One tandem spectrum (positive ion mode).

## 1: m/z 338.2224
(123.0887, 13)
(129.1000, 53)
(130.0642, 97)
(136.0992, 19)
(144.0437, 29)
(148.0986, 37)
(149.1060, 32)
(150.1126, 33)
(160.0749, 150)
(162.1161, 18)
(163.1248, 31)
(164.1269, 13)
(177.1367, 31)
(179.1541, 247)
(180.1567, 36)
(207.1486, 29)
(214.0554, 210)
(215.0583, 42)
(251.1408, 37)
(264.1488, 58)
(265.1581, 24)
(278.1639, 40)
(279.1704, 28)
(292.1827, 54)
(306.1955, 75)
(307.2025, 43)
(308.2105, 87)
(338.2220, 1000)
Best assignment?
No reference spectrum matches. Formula: undetermined. Neutral losses: CH2O to 308.2105, CH4O to 306.1955. Retention 7.0 min.

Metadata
Sample origin: Xenorhabdus
Mass spectrometer: impact
Preparation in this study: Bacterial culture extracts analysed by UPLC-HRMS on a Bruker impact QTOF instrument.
Title: Xenorhabdus Photorhabdus GoetheUni
